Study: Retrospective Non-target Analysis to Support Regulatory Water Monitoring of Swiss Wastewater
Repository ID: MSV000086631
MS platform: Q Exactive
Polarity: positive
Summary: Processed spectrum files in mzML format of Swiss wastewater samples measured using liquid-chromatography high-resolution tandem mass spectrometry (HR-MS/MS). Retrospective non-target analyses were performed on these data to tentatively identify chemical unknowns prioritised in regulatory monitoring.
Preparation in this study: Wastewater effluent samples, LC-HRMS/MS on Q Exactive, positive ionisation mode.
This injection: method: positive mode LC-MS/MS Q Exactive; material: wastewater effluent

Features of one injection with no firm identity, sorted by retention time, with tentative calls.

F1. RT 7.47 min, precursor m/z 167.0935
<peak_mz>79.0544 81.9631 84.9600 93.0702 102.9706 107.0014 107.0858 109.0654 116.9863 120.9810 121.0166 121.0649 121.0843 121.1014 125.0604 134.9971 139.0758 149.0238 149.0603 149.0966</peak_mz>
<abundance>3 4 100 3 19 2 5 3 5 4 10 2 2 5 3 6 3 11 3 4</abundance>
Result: By mass alone: 121.1014 C9H13+, 107.0858 C8H11+.

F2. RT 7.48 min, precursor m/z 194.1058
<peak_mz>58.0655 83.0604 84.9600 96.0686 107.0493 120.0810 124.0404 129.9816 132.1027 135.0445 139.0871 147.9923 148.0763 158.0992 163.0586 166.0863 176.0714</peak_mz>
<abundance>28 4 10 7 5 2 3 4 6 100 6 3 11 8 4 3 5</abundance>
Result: By mass alone: 139.0871 C7H11N2O+, 58.0655 C3H8N+.

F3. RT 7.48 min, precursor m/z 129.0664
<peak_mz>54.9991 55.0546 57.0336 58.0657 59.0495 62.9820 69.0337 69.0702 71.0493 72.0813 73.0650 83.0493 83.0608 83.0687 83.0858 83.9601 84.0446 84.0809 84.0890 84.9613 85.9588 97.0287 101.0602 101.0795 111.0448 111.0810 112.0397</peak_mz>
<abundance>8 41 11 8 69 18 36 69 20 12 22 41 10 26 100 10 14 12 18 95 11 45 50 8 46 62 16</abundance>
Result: Composition C5H9N2O2+; not identified further.

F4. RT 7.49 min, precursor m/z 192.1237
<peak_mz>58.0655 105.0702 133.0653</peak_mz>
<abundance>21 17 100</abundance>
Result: Tentative composition C8H18NO4+. This spectrum alone may not be enough to confirm it.

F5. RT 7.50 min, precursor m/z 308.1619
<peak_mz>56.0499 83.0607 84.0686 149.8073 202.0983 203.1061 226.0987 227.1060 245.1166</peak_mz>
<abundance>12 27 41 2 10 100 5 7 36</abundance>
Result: Ranked ion formulas (unconfirmed): C15H22N3O4+ (score 0.28, explains 96%). By mass alone: 83.0607 C4H7N2+, 56.0499 C3H6N+.

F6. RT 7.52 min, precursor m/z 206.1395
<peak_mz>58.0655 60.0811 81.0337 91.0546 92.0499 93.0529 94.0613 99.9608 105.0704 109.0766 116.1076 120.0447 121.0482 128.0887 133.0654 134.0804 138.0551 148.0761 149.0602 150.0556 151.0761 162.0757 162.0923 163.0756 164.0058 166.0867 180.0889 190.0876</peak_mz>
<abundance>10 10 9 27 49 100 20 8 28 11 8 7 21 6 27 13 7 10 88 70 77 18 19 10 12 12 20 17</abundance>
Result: By mass alone: 116.1076 C6H14NO+, 109.0766 C6H9N2+, 60.0811 C3H10N+, 58.0655 C3H8N+.

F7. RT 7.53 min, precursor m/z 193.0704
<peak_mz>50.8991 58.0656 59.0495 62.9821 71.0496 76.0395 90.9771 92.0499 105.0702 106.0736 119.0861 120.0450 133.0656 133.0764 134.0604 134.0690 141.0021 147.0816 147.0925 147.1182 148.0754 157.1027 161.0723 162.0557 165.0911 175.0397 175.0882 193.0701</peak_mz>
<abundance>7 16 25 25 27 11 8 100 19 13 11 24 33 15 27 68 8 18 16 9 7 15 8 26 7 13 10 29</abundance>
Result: By mass alone: 119.0861 C9H11+, 105.0702 C8H9+, 92.0499 C6H6N+, 76.0395 C2H6NO2+, 71.0496 C4H7O+, 59.0495 C3H7O+, 58.0656 C3H8N+.

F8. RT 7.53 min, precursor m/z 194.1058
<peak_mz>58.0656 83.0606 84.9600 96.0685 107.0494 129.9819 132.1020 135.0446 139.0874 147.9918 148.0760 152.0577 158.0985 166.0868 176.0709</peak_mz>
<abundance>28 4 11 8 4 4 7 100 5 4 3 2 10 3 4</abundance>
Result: By mass alone: 139.0874 C7H11N2O+, 58.0656 C3H8N+.

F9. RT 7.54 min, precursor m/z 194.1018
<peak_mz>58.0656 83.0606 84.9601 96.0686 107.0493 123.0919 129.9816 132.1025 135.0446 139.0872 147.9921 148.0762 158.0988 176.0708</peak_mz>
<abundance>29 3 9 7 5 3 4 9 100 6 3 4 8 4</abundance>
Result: By mass alone: 132.1025 C6H14NO2+, 58.0656 C3H8N+.

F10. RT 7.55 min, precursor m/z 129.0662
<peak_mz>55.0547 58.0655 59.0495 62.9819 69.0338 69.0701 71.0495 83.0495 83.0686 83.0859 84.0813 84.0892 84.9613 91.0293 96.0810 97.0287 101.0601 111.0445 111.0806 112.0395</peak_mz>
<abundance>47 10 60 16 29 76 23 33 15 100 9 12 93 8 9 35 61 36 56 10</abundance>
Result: Composition C5H9N2O2+; not identified further.

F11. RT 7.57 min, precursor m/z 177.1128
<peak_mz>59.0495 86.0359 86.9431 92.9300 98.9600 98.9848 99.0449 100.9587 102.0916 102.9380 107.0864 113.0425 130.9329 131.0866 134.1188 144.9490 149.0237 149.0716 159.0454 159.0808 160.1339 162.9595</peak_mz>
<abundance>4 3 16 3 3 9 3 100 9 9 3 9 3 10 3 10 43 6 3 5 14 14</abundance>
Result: Composition C8H17O4+; not identified further. A better scan would help confirm this. Much of the strong signal is not assigned to this ion.

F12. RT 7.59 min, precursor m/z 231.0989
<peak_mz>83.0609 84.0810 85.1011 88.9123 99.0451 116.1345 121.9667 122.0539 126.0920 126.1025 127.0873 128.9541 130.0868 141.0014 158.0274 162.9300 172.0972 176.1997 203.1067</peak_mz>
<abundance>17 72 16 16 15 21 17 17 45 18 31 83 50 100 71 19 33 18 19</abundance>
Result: Composition C9H15N2O5+; not identified further. A better scan would help confirm this.

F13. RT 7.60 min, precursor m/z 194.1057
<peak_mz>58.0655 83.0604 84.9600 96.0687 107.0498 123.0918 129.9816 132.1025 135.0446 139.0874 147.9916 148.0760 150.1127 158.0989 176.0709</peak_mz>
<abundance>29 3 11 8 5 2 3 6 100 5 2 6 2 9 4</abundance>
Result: By mass alone: 139.0874 C7H11N2O+, 58.0655 C3H8N+.

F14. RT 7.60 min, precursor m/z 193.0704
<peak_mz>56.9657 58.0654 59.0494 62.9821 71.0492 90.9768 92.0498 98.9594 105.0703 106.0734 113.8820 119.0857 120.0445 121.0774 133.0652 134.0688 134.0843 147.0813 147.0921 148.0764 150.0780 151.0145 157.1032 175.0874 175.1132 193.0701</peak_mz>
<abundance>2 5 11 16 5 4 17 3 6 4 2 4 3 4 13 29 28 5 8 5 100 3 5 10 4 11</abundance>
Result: Tentative composition C7H13O6+. This spectrum alone may not be enough to confirm it. Much of the strong signal is not assigned to this ion.

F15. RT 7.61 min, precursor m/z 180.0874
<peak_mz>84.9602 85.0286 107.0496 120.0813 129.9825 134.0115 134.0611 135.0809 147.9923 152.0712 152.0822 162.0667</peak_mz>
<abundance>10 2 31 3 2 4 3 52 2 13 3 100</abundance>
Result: Unassigned.

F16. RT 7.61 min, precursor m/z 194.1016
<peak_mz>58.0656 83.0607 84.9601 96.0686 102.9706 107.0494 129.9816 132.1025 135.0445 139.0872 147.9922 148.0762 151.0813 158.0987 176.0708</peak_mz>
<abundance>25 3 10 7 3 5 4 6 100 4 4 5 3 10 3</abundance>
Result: By mass alone: 132.1025 C6H14NO2+, 58.0656 C3H8N+.
